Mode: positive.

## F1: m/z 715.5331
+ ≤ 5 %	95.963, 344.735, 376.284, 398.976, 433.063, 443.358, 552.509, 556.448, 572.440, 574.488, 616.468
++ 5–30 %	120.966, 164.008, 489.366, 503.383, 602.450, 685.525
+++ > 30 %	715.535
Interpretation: C39H72N4NaO6+; most likely C39H72N4O6 as [M+Na]+. No structure assigned. Another ion of the same compound would help confirm this. Confidence 0.77. tR 6.1 min.
Peak formulas, by exact mass: 715.535 C39H72N4NaO6+ precursor; 685.525 C38H70N4NaO5+ loss of CH2O; 602.450 C33H61N3NaO5+

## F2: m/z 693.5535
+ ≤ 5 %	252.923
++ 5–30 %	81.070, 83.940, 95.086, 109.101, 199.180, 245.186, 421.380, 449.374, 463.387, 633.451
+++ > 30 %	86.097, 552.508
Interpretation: C39H73N4O6+; most likely C39H72N4O6 as [M+H]+. No structure assigned. A better scan would help confirm this. Confidence 0.86. tR 6.1 min.
Peak formulas, by exact mass: 552.508 C33H66N3O3+; 463.387 C23H51N4O5+; 449.374 C27H49N2O3+; 421.380 C26H49N2O2+; 245.186 C12H25N2O3+; 199.180 C11H23N2O+; 109.101 C8H13+; 95.086 C7H11+; 86.097 C5H12N+; 81.070 C6H9+

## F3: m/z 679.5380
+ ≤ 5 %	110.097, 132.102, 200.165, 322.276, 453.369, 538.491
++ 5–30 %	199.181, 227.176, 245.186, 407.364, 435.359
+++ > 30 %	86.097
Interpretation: C38H71N4O6+; most likely C38H70N4O6 as [M+H]+. No structure assigned. Confidence 0.78. tR 5.9 min.
Possible structures for C38H70N4O6 [M+H]+ (probability): CCCCCCCCCCCC1CC(=O)NC(CC(C)C)C(=O)NC(CC(C)C)C(=O)NC(CC(C)C)C(=O)NC(CC(C)C)C(=O)O1 (in silico), p=0.12; CCCCCCCCCCCC1CC(=O)NC(CC(C)C)C(=O)NC(CC(C)C)C(=O)NC(CC(C)C)C(=O)NC(C(C)CC)C(=O)O1 (in silico), p=0.05; something else, p=0.83
Peak formulas, by exact mass: 453.369 C26H49N2O4+; 435.359 C26H47N2O3+; 407.364 C25H47N2O2+; 245.186 C12H25N2O3+; 227.176 C12H23N2O2+; 199.181 C11H23N2O+; 86.097 C5H12N+

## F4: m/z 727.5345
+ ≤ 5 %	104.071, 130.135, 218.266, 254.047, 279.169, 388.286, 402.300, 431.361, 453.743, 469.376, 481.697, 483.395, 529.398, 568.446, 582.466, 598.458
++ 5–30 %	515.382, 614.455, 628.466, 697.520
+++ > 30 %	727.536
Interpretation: Tentative composition C40H72N4NaO6+. Confidence 0.64. tR 6.1 min.
Peak formulas, by exact mass: 727.536 C40H72N4NaO6+ precursor; 388.286 C24H38NO3+; 279.169 C13H24N2NaO3+; 104.071 C4H10NO2+

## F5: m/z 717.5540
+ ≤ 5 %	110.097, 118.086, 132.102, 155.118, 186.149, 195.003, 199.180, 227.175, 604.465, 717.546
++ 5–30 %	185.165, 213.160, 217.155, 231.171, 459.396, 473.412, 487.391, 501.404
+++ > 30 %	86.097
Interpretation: Fragments with one fitting formula: 86.097 C5H12N+. Often a marker: 86.097 (leucine or isoleucine immonium); isomers are possible. Tentative formulas, best first: C39H78N2O7P+, score 0.45. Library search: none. tR 6.0 min.

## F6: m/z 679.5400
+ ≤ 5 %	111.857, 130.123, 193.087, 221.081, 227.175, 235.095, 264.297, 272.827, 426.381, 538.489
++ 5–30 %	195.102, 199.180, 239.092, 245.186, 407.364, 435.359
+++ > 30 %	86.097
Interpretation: C38H71N4O6+; most likely C38H70N4O6 as [M+H]+. No structure assigned. Confidence 0.76. tR 6.0 min.
Possible structures for C38H70N4O6 [M+H]+ (probability): CCCCCCCCCCCC1CC(=O)NC(CC(C)C)C(=O)NC(CC(C)C)C(=O)NC(CC(C)C)C(=O)NC(CC(C)C)C(=O)O1 (in silico), p=0.12; CCCCCCCCCCCC1CC(=O)NC(CC(C)C)C(=O)NC(CC(C)C)C(=O)NC(CC(C)C)C(=O)NC(C(C)CC)C(=O)O1 (in silico), p=0.05; something else, p=0.83
Peak formulas, by exact mass: 435.359 C26H47N2O3+; 407.364 C25H47N2O2+; 245.186 C12H25N2O3+; 199.180 C11H23N2O+; 195.102 C11H15O3+; 86.097 C5H12N+

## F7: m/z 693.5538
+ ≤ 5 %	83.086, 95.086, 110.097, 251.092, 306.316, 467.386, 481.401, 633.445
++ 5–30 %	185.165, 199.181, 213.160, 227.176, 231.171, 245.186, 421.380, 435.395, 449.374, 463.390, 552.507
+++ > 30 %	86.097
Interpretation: C39H73N4O6+; most likely C39H72N4O6 as [M+H]+. No structure assigned. A better scan would help confirm this. Confidence 0.86. tR 6.1 min.
Peak formulas, by exact mass: 463.390 C28H51N2O3+; 449.374 C27H49N2O3+; 435.395 C27H51N2O2+; 421.380 C26H49N2O2+; 245.186 C12H25N2O3+; 231.171 C11H23N2O3+; 227.176 C12H23N2O2+; 213.160 C11H21N2O2+; 199.181 C11H23N2O+; 185.165 C10H21N2O+; 86.097 C5H12N+

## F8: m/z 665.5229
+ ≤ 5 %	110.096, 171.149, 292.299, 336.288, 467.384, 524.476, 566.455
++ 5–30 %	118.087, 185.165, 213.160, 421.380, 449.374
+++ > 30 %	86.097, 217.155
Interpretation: Tentative composition C37H69N4O6+. Confidence 0.90. tR 5.9 min.
Peak formulas, by exact mass: 449.374 C27H49N2O3+; 421.380 C26H49N2O2+; 292.299 C20H38N+; 217.155 C10H21N2O3+; 213.160 C11H21N2O2+; 185.165 C10H21N2O+; 171.149 C9H19N2O+; 118.087 C5H12NO2+; 86.097 C5H12N+

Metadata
Species: Bacillus subtilis
Mass spectrometer: Q Exactive
Medium: LB
Dataset: Bacilus subtilis fungus interaction II
